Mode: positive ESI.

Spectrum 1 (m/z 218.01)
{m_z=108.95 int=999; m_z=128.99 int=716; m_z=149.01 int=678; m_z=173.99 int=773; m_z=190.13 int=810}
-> Reads as inorganic or metal-containing ion. Confidence 0.65. Observed at 1.7 min.

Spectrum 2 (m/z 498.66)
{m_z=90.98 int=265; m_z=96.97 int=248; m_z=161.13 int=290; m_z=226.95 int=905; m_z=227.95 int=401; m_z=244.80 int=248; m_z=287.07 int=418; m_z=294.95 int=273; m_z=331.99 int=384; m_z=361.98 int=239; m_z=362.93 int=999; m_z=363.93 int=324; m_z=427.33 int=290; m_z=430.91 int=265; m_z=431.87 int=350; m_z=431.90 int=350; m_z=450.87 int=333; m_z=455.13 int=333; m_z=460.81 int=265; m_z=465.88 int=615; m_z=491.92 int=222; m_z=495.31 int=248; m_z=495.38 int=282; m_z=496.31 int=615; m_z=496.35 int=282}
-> Reads as inorganic or metal-containing ion. Confidence 0.65. Observed at 9.1 min.

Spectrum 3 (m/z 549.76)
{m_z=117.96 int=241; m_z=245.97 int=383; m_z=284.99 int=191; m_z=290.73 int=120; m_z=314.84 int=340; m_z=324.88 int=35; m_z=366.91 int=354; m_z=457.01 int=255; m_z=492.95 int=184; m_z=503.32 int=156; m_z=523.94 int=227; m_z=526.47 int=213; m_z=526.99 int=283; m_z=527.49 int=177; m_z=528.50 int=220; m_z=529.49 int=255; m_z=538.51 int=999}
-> Reads as inorganic or metal-containing ion. Confidence 0.65. Observed at 1.4 min.

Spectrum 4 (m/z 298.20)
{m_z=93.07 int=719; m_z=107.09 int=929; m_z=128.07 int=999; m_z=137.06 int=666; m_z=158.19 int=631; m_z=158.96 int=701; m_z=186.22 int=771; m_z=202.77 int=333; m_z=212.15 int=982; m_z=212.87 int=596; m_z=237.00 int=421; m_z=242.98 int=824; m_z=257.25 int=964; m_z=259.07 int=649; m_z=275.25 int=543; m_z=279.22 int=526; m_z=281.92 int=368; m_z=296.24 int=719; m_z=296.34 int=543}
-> Ion formula probably C14H29NNaO4+. This ion alone may not settle the call. Observed at 6.2 min.

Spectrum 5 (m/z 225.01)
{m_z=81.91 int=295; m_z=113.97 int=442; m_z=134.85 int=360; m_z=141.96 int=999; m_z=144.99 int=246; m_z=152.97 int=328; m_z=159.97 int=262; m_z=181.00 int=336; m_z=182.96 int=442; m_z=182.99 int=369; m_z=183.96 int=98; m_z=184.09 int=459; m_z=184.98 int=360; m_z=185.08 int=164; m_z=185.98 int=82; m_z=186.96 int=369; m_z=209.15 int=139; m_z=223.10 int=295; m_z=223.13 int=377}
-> Reads as inorganic or metal-containing ion. Confidence 0.65. Observed at 1.8 min.

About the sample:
Sample origin: Homo sapiens
Mass spectrometer: maXis
Study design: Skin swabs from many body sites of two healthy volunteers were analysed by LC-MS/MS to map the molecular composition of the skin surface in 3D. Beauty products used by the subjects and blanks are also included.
Run details: method: electrospray ionization (positive), C18 reverse phase, maXis Impact; material: skin swab; clinical group: healthy; extract: ethanol-water (1:1)
Dataset: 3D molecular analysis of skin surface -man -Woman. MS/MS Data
